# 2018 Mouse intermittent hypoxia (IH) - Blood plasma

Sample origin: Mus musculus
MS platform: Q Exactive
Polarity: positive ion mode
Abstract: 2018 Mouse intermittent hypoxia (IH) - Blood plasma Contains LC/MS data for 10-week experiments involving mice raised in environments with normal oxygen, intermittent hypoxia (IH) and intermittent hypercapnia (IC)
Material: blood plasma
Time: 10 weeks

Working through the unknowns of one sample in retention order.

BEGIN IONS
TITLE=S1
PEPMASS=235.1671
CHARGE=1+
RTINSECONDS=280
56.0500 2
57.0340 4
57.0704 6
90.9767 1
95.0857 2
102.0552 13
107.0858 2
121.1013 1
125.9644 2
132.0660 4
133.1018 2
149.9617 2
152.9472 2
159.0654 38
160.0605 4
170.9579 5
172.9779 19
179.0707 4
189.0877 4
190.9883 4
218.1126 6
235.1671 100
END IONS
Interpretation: The ion is C13H24NaO2+. This ion alone may not settle the call.

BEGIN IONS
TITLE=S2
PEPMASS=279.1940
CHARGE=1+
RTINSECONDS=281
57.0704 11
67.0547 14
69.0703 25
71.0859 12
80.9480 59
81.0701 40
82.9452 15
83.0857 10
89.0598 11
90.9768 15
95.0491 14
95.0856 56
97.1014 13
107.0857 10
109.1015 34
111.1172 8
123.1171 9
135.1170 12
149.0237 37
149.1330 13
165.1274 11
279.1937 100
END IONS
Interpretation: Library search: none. No confident formula. Low-mass fragments fit 135.1170 C10H15+, 123.1171 C9H15+, 111.1172 C8H15+, 109.1015 C8H13+, 107.0857 C8H11+, 97.1014 C7H13+, 95.0856 C7H11+, 95.0491 C6H7O+, 89.0598 C4H9O2+, 83.0857 C6H11+, 81.0701 C6H9+, 71.0859 C5H11+, 69.0703 C5H9+, 67.0547 C5H7+, 57.0704 C4H9+.

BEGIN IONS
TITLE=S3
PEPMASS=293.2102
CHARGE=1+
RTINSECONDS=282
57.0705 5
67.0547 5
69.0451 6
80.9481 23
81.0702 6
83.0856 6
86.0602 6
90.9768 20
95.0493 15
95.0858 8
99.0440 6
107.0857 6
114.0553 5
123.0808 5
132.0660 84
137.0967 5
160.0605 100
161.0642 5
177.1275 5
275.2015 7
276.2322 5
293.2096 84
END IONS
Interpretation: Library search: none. No confident formula. Low-mass fragments fit 107.0857 C8H11+, 99.0440 C5H7O2+, 95.0858 C7H11+, 95.0493 C6H7O+, 86.0602 C4H8NO+, 83.0856 C6H11+, 81.0702 C6H9+, 69.0451 C3H5N2+.

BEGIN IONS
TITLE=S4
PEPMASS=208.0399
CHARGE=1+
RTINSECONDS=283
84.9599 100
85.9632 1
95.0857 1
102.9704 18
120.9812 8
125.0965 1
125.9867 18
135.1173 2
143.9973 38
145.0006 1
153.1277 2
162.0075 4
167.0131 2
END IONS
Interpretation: Likely calcium adduct ion: CaC7H10N3O2+. Estimated probability 0.80.

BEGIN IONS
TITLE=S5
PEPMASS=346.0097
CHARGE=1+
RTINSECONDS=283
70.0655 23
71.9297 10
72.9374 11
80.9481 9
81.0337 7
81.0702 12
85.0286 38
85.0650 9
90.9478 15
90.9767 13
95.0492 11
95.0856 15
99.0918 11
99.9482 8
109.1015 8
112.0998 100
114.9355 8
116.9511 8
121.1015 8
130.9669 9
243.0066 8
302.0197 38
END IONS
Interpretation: Likely iron adduct ion: FeC10H14N2O8+. Estimated probability 0.72.

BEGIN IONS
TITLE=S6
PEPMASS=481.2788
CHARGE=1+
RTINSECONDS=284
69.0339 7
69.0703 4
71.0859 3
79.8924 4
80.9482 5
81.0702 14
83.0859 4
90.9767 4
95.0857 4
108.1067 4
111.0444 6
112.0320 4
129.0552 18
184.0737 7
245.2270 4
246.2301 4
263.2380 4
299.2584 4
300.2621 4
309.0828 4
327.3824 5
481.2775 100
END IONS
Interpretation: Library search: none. No confident formula. Low-mass fragments fit 129.0552 C6H9O3+, 111.0444 C6H7O2+, 95.0857 C7H11+, 83.0859 C6H11+, 81.0702 C6H9+, 71.0859 C5H11+, 69.0703 C5H9+, 69.0339 C4H5O+.

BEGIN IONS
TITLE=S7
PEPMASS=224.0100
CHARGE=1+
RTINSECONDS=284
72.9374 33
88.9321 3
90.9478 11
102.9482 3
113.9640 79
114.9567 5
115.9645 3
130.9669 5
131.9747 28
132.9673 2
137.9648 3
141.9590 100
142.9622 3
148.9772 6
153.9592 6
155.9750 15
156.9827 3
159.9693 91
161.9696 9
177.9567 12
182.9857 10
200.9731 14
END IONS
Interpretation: Likely inorganic or metal-containing ion. Estimated probability 0.80.

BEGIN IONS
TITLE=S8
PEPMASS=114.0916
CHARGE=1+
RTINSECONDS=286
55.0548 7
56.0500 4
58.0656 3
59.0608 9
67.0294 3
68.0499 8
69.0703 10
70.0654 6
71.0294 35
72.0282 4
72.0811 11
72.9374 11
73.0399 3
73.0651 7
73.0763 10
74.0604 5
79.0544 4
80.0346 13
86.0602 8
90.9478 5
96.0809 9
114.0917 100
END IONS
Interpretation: Likely formula C6H11NO ([M+H]+, ion C6H12NO+).
